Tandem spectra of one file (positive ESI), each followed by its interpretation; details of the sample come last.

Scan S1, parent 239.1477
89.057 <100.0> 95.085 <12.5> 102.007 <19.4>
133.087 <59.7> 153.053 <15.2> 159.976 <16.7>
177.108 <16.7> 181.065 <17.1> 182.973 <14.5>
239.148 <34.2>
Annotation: Tentative composition C10H23O6+. Much of the strong signal is not assigned to this ion. RT 1.4 min.

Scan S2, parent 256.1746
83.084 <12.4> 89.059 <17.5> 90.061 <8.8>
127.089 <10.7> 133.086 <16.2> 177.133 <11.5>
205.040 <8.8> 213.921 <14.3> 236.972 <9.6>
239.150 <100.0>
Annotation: Tentative composition C10H26NO6+. This scan alone may not settle the call. RT 1.6 min.

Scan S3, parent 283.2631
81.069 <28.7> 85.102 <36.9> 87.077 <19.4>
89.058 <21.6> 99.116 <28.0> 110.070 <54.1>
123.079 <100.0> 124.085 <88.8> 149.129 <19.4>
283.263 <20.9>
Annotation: Tentative composition C18H35O2+. Much of the strong signal is not assigned to this ion. RT 1.6 min.

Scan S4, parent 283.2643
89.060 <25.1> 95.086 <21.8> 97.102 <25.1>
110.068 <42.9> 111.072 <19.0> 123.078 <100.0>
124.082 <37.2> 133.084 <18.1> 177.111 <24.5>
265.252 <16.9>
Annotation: Tentative composition C18H35O2+. This scan alone may not settle the call. Much of the strong signal is not assigned to this ion. RT 1.6 min.

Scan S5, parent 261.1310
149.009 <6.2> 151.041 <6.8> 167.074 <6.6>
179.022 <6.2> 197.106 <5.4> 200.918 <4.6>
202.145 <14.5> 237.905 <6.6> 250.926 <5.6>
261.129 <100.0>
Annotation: The ion is C10H22NaO6+. This ion alone may not settle the call. RT 1.7 min.

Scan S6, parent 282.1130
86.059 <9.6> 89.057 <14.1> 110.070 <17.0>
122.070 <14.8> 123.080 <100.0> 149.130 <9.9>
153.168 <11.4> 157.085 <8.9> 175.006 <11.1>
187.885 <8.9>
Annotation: Fragments with one fitting formula: 157.085 C8H13O3+, 86.059 C4H8NO+. RT 1.7 min.

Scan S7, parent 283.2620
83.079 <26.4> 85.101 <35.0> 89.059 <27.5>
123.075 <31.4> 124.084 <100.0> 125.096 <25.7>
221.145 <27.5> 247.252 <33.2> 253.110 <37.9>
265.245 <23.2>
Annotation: Tentative composition C18H35O2+. Much of the strong signal is not assigned to this ion. RT 1.7 min.

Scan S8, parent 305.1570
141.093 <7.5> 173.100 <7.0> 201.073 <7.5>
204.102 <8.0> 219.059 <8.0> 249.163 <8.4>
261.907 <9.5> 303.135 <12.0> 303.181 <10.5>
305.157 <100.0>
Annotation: Tentative composition C12H26NaO7+. This ion alone may not settle the call. RT 1.7 min.

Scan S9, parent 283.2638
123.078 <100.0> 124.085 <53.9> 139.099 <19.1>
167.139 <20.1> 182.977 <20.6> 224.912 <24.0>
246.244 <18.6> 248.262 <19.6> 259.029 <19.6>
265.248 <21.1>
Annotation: Tentative composition C18H35O2+. Much of the strong signal is not assigned to this ion. RT 1.8 min.

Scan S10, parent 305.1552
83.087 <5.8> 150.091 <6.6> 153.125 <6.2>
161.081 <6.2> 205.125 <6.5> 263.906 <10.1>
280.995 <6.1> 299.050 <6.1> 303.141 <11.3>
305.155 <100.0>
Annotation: Tentative composition C12H26NaO7+. This ion alone may not settle the call. RT 1.8 min.

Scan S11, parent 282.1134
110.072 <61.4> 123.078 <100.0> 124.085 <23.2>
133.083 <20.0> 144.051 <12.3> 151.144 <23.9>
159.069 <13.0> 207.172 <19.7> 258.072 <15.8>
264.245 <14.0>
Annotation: No annotation. RT 1.8 min.

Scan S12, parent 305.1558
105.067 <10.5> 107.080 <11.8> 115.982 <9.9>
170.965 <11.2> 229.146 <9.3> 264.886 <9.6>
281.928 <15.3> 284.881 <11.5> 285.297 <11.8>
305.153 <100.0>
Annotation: Tentative composition C12H26NaO7+. This ion alone may not settle the call. RT 1.8 min.

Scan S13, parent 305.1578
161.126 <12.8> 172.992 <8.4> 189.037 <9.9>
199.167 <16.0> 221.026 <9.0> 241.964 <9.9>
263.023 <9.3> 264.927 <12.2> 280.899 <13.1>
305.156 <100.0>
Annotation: Tentative composition C12H26NaO7+. This ion alone may not settle the call. RT 1.9 min.

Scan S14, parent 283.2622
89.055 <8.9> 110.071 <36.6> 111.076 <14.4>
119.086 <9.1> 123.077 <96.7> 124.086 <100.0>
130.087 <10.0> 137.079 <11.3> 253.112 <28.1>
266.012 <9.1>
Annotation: Tentative composition C18H35O2+. Much of the strong signal is not assigned to this ion. RT 1.9 min.

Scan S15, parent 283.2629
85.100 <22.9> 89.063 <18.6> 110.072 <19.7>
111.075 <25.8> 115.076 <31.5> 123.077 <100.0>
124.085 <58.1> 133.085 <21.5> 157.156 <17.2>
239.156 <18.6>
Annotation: Tentative composition C18H35O2+. Much of the strong signal is not assigned to this ion. RT 2.0 min.

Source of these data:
Species: Homo sapiens
Acquired on: maXis
Study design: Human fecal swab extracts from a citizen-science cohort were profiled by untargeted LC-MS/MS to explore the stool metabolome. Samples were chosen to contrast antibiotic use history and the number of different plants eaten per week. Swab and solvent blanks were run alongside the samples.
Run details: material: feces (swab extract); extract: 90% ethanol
Study: AMG 500 09202016
